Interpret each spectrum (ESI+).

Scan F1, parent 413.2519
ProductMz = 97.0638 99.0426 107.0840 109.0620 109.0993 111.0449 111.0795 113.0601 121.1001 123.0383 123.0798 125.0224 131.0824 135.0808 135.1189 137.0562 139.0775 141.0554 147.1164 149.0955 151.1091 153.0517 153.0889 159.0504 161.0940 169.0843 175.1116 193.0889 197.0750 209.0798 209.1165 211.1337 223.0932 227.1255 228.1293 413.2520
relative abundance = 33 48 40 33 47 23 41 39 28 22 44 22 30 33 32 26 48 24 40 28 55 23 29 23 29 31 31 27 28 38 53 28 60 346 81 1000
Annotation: Small ions: 147.1164 C11H15+, 111.0449 C6H7O2+. Retention 4.3 min.

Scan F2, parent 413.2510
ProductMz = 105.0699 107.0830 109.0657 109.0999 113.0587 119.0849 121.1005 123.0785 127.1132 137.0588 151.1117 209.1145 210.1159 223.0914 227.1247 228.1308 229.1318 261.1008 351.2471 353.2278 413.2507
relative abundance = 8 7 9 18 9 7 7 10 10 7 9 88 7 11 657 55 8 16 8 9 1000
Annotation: Formula candidates: C20H38NaO7+ (score 0.15, explains 87%). Retention 4.4 min.

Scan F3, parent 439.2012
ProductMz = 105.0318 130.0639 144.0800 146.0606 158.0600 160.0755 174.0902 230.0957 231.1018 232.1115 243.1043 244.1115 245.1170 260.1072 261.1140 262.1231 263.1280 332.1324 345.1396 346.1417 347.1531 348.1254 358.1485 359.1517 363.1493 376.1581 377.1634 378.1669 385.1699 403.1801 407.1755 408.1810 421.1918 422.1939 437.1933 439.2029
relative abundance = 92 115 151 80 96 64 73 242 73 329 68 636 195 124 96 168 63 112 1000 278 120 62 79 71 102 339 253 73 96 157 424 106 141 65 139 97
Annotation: Formula candidates: C28H27N2O3+ (score 0.33, explains 96%). Precursor loses H2O to 421.1918, CH4O to 407.1755, 2 H2O to 403.1801. Retention 4.6 min.

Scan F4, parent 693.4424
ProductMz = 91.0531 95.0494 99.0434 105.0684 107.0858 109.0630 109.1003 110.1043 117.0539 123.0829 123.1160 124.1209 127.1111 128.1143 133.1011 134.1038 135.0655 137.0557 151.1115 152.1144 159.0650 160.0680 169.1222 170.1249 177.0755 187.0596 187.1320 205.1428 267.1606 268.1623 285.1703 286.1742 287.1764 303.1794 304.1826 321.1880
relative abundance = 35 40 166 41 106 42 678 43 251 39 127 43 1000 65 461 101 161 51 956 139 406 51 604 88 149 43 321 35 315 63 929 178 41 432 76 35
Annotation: Small ions: 133.1011 C10H13+, 117.0539 C5H9O3+, 107.0858 C8H11+. Retention 4.8 min.

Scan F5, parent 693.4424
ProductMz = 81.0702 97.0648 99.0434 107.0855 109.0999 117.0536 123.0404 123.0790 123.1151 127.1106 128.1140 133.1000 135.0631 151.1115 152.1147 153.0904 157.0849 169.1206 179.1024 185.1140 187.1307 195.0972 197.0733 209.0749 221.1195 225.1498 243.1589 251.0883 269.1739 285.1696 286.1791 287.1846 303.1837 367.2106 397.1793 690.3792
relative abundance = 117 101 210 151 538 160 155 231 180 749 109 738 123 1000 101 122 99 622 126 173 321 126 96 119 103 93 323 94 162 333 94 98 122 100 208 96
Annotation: Small ions: 117.0536 C5H9O3+, 107.0855 C8H11+, 81.0702 C6H9+. Retention 4.8 min.

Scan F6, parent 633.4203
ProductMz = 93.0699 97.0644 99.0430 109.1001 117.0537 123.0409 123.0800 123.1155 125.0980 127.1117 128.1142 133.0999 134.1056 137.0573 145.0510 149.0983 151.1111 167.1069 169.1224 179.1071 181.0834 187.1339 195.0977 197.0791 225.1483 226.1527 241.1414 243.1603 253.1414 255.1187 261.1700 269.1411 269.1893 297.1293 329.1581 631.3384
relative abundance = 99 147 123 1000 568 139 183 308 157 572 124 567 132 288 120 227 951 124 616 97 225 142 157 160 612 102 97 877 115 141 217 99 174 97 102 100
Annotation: Small ions: 117.0537 C5H9O3+, 93.0699 C7H9+. Retention 4.8 min.

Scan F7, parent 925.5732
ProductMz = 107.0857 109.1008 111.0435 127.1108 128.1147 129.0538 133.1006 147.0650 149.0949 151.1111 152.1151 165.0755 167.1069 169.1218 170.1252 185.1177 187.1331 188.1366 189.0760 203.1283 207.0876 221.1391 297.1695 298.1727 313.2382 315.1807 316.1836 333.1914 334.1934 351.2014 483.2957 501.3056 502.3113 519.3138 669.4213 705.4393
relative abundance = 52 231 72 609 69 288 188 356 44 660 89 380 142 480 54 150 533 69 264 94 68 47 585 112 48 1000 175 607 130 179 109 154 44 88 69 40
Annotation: Small ions: 133.1006 C10H13+, 109.1008 C8H13+, 107.0857 C8H11+. Retention 4.9 min.

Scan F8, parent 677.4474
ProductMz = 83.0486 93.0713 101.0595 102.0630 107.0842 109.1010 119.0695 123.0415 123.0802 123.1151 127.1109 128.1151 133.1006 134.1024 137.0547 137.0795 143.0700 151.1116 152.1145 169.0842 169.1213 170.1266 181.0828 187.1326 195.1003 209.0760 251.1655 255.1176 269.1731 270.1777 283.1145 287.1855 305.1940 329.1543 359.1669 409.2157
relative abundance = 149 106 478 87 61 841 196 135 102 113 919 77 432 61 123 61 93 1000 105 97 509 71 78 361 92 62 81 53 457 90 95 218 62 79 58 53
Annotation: Small ions: 119.0695 C5H11O3+, 109.1010 C8H13+. Retention 4.9 min.

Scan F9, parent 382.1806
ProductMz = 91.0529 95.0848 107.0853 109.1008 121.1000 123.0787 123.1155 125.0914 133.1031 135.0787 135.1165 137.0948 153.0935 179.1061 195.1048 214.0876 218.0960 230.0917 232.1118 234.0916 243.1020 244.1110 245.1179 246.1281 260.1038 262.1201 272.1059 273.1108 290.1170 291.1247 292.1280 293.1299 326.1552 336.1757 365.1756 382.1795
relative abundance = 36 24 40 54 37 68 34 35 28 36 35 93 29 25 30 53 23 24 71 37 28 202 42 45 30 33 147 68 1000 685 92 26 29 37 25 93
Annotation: Formula candidates: C26H24NO2+ (score 0.57, explains 89%). If C26H24NO2+: main product ions: 290.1170 C19H16NO2+, 272.1059 C19H14NO+, 246.1281 C18H16N+, 244.1110 C18H14N+, 232.1118 C17H14N+, 137.0948 C9H13O+, 109.1008 C8H13+, 107.0853 C8H11+. Retention 4.9 min.

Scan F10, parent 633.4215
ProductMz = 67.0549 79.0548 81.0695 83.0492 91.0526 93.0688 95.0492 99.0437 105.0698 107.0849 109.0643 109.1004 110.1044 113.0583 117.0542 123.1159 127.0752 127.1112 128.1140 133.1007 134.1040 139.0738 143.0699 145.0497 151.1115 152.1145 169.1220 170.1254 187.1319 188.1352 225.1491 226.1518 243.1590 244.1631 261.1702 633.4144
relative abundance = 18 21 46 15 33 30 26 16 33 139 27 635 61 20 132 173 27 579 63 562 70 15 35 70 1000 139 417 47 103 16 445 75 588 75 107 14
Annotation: Small ions: 133.1007 C10H13+, 117.0542 C5H9O3+. Retention 5.0 min.

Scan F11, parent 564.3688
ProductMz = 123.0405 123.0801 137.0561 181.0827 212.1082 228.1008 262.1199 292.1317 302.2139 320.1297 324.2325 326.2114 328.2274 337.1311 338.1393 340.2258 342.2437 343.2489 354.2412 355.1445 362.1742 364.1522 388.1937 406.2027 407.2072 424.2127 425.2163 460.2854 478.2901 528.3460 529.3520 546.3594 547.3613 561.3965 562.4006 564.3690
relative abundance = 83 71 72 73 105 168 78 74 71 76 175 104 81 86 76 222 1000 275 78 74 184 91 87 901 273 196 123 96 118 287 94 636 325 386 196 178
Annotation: Formula candidates: C35H50NO5+ (score 0.77, explains 89%). If C35H50NO5+: fragments: 546.3594 C35H48NO4+, 528.3460 C35H46NO3+, 478.2901 C30H40NO4+, 460.2854 C30H38NO3+, 424.2127 C25H30NO5+, 406.2027 C25H28NO4+, 364.1522 C22H22NO4+, 362.1742 C23H24NO3+, 354.2412 C23H32NO2+, 342.2437 C22H32NO2+, 340.2258 C22H30NO2+, 338.1393 C20H20NO4+, 328.2274 C21H30NO2+, 326.2114 C21H28NO2+, 324.2325 C22H30NO+, 320.1297 C20H18NO3+, 292.1317 C19H18NO2+, 262.1199 C18H16NO+, 228.1008 C14H14NO2+, 212.1082 C14H14NO+. Precursor loses H2O to 546.3594, 2 H2O to 528.3460. Retention 5.6 min.

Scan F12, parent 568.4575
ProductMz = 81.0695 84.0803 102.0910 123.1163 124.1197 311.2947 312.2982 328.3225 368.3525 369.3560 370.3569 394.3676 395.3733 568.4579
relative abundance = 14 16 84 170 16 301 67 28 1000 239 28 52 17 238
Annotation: Likely formula C33H61NO6 ([M+H]+, ion C33H62NO6+). Estimated probability 0.88. Retention 5.6 min.
Fragment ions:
102.0910 = C5H12NO+
123.1163 = C9H15+
311.2947 = C20H39O2+
368.3525 = C23H46NO2+
394.3676 = C25H48NO2+
568.4579 = C33H62NO6+ precursor
Chance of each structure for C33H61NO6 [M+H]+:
CCCCCCCCCCCCCCCCCC(=O)OCCN1C(C)(C)CC(OC(=O)CCC(=O)O)CC1(C)C (in silico): 0.22
something else: 0.78

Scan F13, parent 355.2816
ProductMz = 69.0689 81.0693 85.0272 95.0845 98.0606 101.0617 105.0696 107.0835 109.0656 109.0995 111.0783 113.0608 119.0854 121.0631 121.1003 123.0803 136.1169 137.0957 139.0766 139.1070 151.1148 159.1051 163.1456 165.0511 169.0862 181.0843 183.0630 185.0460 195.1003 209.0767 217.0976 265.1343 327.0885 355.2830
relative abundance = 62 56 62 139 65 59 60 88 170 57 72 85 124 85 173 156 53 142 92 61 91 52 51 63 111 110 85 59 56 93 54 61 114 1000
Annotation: Ion formula probably C21H39O4+. This scan alone may not settle the call. Estimated probability 0.71. Retention 5.7 min.
Fragment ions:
69.0689 = C5H9+
81.0693 = C6H9+
85.0272 = C4H5O2+
95.0845 = C7H11+
105.0696 = C8H9+
107.0835 = C8H11+
109.0656 = C7H9O+
109.0995 = C8H13+
111.0783 = C7H11O+
113.0608 = C6H9O2+
119.0854 = C9H11+
121.0631 = C8H9O+
121.1003 = C9H13+
137.0957 = C9H13O+
169.0862 = C9H13O3+
181.0843 = C10H13O3+
195.1003 = C11H15O3+
355.2830 = C21H39O4+ precursor

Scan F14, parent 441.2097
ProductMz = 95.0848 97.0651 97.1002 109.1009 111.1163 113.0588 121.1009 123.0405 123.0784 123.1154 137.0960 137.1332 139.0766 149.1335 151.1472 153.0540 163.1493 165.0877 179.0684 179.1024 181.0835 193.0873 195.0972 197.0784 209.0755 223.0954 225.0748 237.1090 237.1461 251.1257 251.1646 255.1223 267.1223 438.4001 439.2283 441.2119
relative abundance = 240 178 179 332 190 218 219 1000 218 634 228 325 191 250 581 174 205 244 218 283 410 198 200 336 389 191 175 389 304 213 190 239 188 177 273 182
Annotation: Likely formula C20H34O9 ([M+Na]+, ion C20H34NaO9+). This scan alone may not settle the call. Estimated probability 0.76. Retention 6.2 min.
Fragment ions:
95.0848 = C7H11+
97.0651 = C6H9O+
97.1002 = C7H13+
109.1009 = C8H13+
111.1163 = C8H15+
113.0588 = C6H9O2+
121.1009 = C9H13+
137.0960 = C9H13O+
137.1332 = C10H17+
151.1472 = C11H19+
153.0540 = C8H9O3+
165.0877 = C8H14NaO2+
179.1024 = C9H16NaO2+
195.0972 = C9H16NaO3+
209.0755 = C9H14NaO4+
223.0954 = C12H15O4+
225.0748 = C11H13O5+
251.1646 = C15H23O3+
255.1223 = C13H19O5+
267.1223 = C14H19O5+
441.2119 = C20H34NaO9+ precursor

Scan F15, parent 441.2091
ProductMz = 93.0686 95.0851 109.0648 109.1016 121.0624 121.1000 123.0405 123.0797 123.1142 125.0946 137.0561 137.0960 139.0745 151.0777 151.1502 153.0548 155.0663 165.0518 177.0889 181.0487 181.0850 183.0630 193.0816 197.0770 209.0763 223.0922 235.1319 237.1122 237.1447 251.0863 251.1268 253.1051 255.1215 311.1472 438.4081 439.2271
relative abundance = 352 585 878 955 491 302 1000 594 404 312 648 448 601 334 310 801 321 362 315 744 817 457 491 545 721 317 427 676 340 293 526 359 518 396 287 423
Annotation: Likely formula C20H34O9 ([M+Na]+, ion C20H34NaO9+). This scan alone may not settle the call. Estimated probability 0.81. Retention 6.2 min.
Fragment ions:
95.0851 = C7H11+
109.0648 = C7H9O+
109.1016 = C8H13+
121.0624 = C6H10NaO+
121.1000 = C9H13+
137.0960 = C9H13O+
139.0745 = C8H11O2+
153.0548 = C8H9O3+
155.0663 = C6H12NaO3+
165.0518 = C7H10NaO3+
181.0487 = C9H9O4+
181.0850 = C10H13O3+
193.0816 = C9H14NaO3+
197.0770 = C8H14NaO4+
209.0763 = C9H14NaO4+
223.0922 = C10H16NaO4+
235.1319 = C14H19O3+
237.1122 = C13H17O4+
237.1447 = C12H22NaO3+
251.0863 = C11H16NaO5+

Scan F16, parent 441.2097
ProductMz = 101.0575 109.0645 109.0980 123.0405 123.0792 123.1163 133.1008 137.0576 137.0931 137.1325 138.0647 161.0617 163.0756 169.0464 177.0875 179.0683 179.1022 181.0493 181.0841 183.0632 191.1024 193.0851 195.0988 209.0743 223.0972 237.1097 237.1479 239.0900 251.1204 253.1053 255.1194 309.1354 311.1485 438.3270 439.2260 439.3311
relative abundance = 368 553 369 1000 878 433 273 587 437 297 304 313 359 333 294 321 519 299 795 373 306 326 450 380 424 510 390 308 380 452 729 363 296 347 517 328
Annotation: Likely formula C20H34O9 ([M+Na]+, ion C20H34NaO9+). This scan alone may not settle the call. Estimated probability 0.78. Retention 6.4 min.
Fragment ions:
109.0645 = C7H9O+
123.1163 = C9H15+
133.1008 = C10H13+
137.0931 = C7H14NaO+
137.1325 = C10H17+
163.0756 = C10H11O2+
169.0464 = C6H10NaO4+
177.0875 = C9H14NaO2+
179.1022 = C9H16NaO2+
181.0493 = C9H9O4+
191.1024 = C10H16NaO2+
193.0851 = C11H13O3+
223.0972 = C12H15O4+
237.1479 = C14H21O3+
311.1485 = C16H23O6+

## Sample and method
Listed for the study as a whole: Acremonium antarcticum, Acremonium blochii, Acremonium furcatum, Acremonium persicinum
MS platform: impact HD
Preparation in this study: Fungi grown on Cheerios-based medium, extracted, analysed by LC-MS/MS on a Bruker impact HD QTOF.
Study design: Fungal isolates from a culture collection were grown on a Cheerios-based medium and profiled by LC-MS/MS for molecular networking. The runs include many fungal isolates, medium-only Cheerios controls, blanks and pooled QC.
Method: LC-MS/MS, Bruker impact HD
Medium: Cheerios-based medium
Project: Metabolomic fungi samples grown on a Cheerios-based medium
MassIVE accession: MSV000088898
